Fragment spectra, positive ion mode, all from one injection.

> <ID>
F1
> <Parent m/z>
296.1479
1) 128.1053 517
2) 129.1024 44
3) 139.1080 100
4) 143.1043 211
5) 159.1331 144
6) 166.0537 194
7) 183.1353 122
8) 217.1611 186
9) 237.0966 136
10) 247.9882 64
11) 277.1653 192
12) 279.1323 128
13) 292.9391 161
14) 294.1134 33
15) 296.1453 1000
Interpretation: Tentative composition C13H23NNaO5+. This ion alone may not settle the call. Observed at 3.9 min.

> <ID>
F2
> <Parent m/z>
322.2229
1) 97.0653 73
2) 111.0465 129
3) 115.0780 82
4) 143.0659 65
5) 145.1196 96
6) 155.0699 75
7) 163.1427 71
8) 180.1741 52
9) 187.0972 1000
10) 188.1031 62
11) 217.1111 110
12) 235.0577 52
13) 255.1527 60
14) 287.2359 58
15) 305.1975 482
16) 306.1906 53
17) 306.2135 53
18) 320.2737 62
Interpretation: Tentative composition C15H32NO6+. This ion alone may not settle the call. Some main peaks are unassigned, so the spectrum may be mixed. Observed at 4.9 min.

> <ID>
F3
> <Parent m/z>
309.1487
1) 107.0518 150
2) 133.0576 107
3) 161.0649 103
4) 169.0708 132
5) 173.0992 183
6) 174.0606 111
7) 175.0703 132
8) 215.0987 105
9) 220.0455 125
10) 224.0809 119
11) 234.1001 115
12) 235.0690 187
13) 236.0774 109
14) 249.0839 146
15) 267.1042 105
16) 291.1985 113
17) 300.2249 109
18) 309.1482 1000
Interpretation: Tentative composition C20H21O3+. Some main peaks are unassigned, so the spectrum may be mixed. Observed at 4.9 min.

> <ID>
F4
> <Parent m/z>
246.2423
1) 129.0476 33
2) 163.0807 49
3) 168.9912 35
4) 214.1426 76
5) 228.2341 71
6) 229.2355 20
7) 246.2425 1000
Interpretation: Tentative composition C14H32NO2+. Observed at 4.1 min.

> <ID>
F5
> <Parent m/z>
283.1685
1) 107.0498 1000 "C7H7O+"
2) 108.0478 67
3) 133.0621 56
4) 147.0822 56
5) 152.1415 81
6) 175.1090 63
7) 189.1263 496 "C13H17O+ loss of C6H6O"
8) 213.0876 67
9) 219.0866 67
10) 245.0106 61
11) 283.1697 982 "C19H23O2+ (precursor)"
Interpretation: The ion is C19H23O2+. This scan alone may not settle the call. Observed at 4.5 min.

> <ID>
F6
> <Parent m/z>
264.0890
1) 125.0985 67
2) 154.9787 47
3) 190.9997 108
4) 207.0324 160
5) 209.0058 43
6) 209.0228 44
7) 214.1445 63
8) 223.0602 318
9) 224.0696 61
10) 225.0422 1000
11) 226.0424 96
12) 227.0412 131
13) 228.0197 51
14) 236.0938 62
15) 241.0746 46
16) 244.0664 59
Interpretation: Likely siloxane background ion. Observed at 4.9 min.

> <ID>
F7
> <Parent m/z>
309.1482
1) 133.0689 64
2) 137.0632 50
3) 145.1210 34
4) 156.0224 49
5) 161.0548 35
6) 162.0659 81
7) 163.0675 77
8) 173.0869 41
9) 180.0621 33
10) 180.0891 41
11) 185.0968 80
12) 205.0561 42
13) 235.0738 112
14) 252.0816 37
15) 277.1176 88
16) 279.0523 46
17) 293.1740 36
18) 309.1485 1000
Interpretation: Tentative composition C20H21O3+. Observed at 4.9 min.

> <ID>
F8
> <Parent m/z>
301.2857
1) 98.9532 30
2) 169.0872 39
3) 171.0617 26
4) 183.1741 39 "C12H23O+"
5) 189.0087 32
6) 203.1087 24
7) 235.2034 30
8) 239.2053 36
9) 240.2332 851 "C15H30NO+ loss of C2H7NO"
10) 241.2430 136
11) 242.2440 43
12) 283.1852 32
13) 285.1083 43
14) 301.2852 1000 "C17H37N2O2+ (precursor)"
Interpretation: Tentative composition C17H37N2O2+. Observed at 4.8 min.
Candidates for C17H36N2O2 [M+H]+, with the chance of each: lauramidopropyl dimethylamine oxide, CCCCCCCCCCCC(=O)NCCC[N+](C)(C)[O-], p=0.30; N-[3-(2-hydroxyethylamino)propyl]dodecanamide, CCCCCCCCCCCC(=O)NCCCNCCO, p=0.05; something else, p=0.65

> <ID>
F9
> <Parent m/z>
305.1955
1) 111.0429 231 "C6H7O2+"
2) 115.0749 73 "C6H11O2+"
3) 129.0536 169 "C6H9O3+"
4) 143.0747 357
5) 145.1246 94
6) 155.0768 120
7) 161.0813 212 "C7H13O4+"
8) 187.0972 1000 "C9H15O4+"
9) 188.1016 314
10) 217.1016 88
11) 255.1603 161 "C14H23O4+ loss of CH6O2"
12) 256.8736 65
13) 259.0549 92
14) 263.0533 245
15) 263.0872 106
16) 271.1994 108
17) 273.1679 94 "C14H25O5+ loss of CH4O"
18) 289.2455 57
Interpretation: Ion C15H29O6+, likely [M+H]+ of C15H28O6; structure open. Class: Fatty Acyls. This scan alone may not settle the call. Observed at 5.0 min.

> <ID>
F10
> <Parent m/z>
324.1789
1) 159.0774 73 "C9H12NaO+"
2) 173.0832 38
3) 193.0831 94 "C9H14NaO3+"
4) 242.1738 1000
5) 243.1783 64
6) 247.1280 64
7) 254.8368 70
8) 285.2836 69
9) 306.0306 59
10) 324.1779 606 "C15H27NNaO5+ (precursor)"
Interpretation: Tentative composition C15H27NNaO5+. This ion alone may not settle the call. Observed at 4.4 min.

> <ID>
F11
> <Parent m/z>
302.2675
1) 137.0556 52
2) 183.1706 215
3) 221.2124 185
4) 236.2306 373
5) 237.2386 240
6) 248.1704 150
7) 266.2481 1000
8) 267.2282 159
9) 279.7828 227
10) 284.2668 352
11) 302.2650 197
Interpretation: Tentative composition C17H36NO3+. This scan alone may not settle the call. Observed at 4.6 min.

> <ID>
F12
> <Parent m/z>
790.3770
1) 97.0361 34
2) 104.8812 28
3) 105.0695 176 "C8H9+"
4) 106.0720 41
5) 121.0642 116 "C8H9O+"
6) 147.0636 101
7) 228.1589 106 "C12H22NO3+"
8) 263.0936 46
9) 267.1225 132 "C14H19O5+"
10) 277.1861 25
11) 387.1815 1000 "C22H27O6+"
12) 388.1863 208
13) 388.2306 127 "C19H34NO7+"
14) 404.2081 299 "C22H30NO6+"
15) 405.2173 90
16) 406.2233 28
17) 409.1634 162 "C24H25O6+"
18) 773.2852 27
Interpretation: Tentative composition C44H56NO12+. This ion alone may not settle the call. Observed at 4.8 min.

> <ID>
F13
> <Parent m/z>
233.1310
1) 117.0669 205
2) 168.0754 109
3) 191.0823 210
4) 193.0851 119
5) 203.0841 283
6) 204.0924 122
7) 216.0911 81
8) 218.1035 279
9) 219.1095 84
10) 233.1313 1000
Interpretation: The ion is C18H17+. This scan alone may not settle the call. Observed at 4.2 min.

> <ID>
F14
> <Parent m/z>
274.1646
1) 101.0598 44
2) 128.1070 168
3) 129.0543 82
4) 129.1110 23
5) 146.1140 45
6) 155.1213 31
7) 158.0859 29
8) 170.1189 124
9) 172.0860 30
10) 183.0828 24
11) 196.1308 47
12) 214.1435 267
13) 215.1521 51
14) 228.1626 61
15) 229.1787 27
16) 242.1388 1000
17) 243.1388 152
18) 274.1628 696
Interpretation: Neutral losses: CH4O to 242.1388, C2H4O2 to 214.1435, C6H10O4 to 128.1070. Candidate ion formulas, none certain: C13H24NO5+ (48% of fragment height). Top candidate: [M+H]+ of C13H23NO5. Under C13H24NO5+: fragments: 242.1388 C12H20NO4+, 214.1435 C11H20NO3+, 129.0543 C6H9O3+, 128.1070 C7H14NO+, 101.0598 C5H9O2+. Observed at 4.0 min.

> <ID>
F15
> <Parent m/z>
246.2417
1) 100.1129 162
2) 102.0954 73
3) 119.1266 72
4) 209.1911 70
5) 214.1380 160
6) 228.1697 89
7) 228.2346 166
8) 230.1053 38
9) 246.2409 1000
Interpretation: Tentative composition C14H32NO2+. Observed at 4.1 min.

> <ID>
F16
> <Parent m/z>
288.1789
1) 100.1106 85
2) 128.1048 48
3) 146.1205 58
4) 156.1437 119
5) 161.0816 71 "C7H13O4+"
6) 181.0863 45
7) 182.1523 52
8) 205.1939 56
9) 210.1494 58 "C12H20NO2+ loss of C2H6O3"
10) 215.1420 48
11) 228.1594 377 "C12H22NO3+ loss of C2H4O2"
12) 229.2491 45
13) 242.1773 150
14) 256.1537 1000 "C13H22NO4+ loss of CH4O"
15) 257.1570 140
16) 269.0815 59
17) 269.2169 47
18) 288.1799 766 "C14H26NO5+ (precursor)"
Interpretation: Ion C14H26NO5+, likely [M+H]+ of C14H25NO5; structure open. This scan alone may not settle the call. Observed at 4.2 min.

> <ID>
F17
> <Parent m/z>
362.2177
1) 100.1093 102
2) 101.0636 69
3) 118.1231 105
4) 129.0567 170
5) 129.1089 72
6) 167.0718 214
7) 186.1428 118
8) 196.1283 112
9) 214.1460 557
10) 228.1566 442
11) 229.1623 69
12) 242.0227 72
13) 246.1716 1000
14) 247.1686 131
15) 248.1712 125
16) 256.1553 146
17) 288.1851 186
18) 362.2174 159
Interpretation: Small ions: 118.1231 C6H16NO+. Observed at 4.1 min.

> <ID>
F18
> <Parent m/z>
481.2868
1) 133.0888 84 "C9H11N+•"
2) 188.1050 56 "C10H15NNaO+"
3) 193.1560 38
4) 228.1585 827
5) 229.1603 127
6) 230.1700 61
7) 250.1399 68 "C12H21NNaO3+"
8) 253.1177 38
9) 254.1444 141
10) 255.1407 43
11) 315.1209 36
12) 331.1207 49
13) 377.1349 36
14) 377.2391 43 "C19H34N2NaO4+"
15) 463.2383 66
16) 479.3001 46
17) 479.3261 39
18) 481.2879 1000 "C23H42N2NaO7+ (precursor)"
Interpretation: Ion C23H42N2NaO7+, likely [M+Na]+ of C23H42N2O7; structure open. This scan alone may not settle the call. Observed at 4.5 min.

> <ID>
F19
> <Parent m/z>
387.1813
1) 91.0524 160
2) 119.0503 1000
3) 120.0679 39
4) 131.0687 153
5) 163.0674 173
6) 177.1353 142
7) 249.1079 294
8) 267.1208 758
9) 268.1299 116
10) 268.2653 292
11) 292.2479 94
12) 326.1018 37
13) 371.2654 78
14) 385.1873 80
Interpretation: Tentative composition C22H27O6+. This scan alone may not settle the call. Observed at 5.1 min.

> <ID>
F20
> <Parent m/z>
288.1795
1) 97.0678 82
2) 128.1045 63
3) 135.1023 101 "C6H15O3+"
4) 160.1306 66
5) 161.1492 73
6) 162.0144 98
7) 170.1111 52
8) 170.1359 75
9) 196.1339 134 "C11H18NO2+ loss of C3H8O3"
10) 197.1426 158
11) 213.1210 108
12) 228.1588 1000 "C12H22NO3+ loss of C2H4O2"
13) 256.1559 533 "C13H22NO4+ loss of CH4O"
14) 257.1491 53
15) 267.0406 105
16) 271.1527 66 "C14H23O5+ loss of NH3"
17) 286.2254 72
18) 288.1825 509 "C14H26NO5+ (precursor)"
Interpretation: Ion C14H26NO5+, likely [M+H]+ of C14H25NO5; structure open. Observed at 4.2 min.

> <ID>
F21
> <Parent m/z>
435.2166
1) 171.0813 122
2) 213.1283 208
3) 223.1104 123 "C16H15O+"
4) 225.1256 167 "C16H17O+"
5) 253.1580 131
6) 263.1413 173
7) 281.1527 133
8) 293.1515 198
9) 311.1640 270
10) 321.1484 311
11) 339.1591 621
12) 357.1705 447 "C18H26FO6+ loss of C6H6"
13) 358.1703 118
14) 397.2003 688
15) 398.2030 201
16) 415.2099 1000 "C24H31O6+ loss of HF"
17) 416.2141 379
18) 435.2166 420 "C24H32FO6+ (precursor)"
Interpretation: [M+H]+ of C24H31FO6, probably Triamcinolone acetonide, CC1(C)OC2CC3C4CCC5=CC(=O)C=CC5(C)C4(F)C(O)CC3(C)C2(C(=O)CO)O1. Class: Steroids and steroid derivatives. Observed at 4.3 min.
Candidates for C24H31FO6 [M+H]+, with the chance of each: Triamcinolone acetonide, CC1(C)OC2CC3C4CCC5=CC(=O)C=CC5(C)C4(F)C(O)CC3(C)C2(C(=O)CO)O1, p=0.71; something else, p=0.29

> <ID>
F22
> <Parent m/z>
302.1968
1) 97.0646 62 "C6H9O+"
2) 160.1334 75 "C8H18NO2+"
3) 180.0897 24
4) 210.1468 106
5) 242.1750 1000 "C13H24NO3+ loss of C2H4O2"
6) 244.1739 87
7) 244.8892 28
8) 260.1885 226
9) 261.1849 66
10) 265.0996 83
11) 270.1708 324 "C14H24NO4+ loss of CH4O"
12) 273.1526 65
13) 302.1971 729 "C15H28NO5+ (precursor)"
Interpretation: Tentative composition C15H28NO5+. Observed at 4.4 min.
Candidates for C15H27NO5 [M+H]+, with the chance of each: [2-acetamido-2-(acetyloxymethyl)octyl] acetate, CCCCCCC(COC(C)=O)(COC(C)=O)NC(C)=O, p=0.17; COC(=O)CCN(CC(C)C)C(=O)CC(C)(C)CC(=O)O, p=0.11; something else, p=0.72

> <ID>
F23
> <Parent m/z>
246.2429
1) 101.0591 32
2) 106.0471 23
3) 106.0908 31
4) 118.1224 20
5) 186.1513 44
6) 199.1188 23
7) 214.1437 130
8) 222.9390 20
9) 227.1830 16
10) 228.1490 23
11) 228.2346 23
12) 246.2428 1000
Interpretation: Tentative composition C14H32NO2+. Observed at 4.1 min.

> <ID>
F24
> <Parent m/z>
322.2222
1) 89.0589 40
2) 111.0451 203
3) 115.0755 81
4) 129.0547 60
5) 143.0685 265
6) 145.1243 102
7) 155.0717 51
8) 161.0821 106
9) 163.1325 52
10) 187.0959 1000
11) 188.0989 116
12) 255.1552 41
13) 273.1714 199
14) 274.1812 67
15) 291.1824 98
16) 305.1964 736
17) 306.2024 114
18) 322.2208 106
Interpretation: Ion C15H32NO6+, likely [M+NH4]+ of C15H28O6; structure open. Some main peaks are unassigned, so the spectrum may be mixed. Observed at 5.0 min.

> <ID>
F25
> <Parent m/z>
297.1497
1) 107.0493 1000 "C7H7O+"
2) 133.0653 279 "C9H9O+"
3) 133.8746 77
4) 135.1153 94
5) 159.0818 112
6) 163.8820 108
7) 177.1345 115
8) 204.0110 85
9) 213.1177 63
10) 213.1462 108
11) 233.0322 61
12) 243.0526 112
13) 251.1448 120
14) 267.2090 63
15) 278.1313 36
Interpretation: Ion C19H21O3+, likely [M+H]+ of C19H20O3; structure open. Observed at 4.5 min.

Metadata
Source: Homo sapiens
MS platform: maXis
Preparation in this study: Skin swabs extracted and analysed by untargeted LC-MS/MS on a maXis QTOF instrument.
Clinical group: healthy
Material: skin swab
Study: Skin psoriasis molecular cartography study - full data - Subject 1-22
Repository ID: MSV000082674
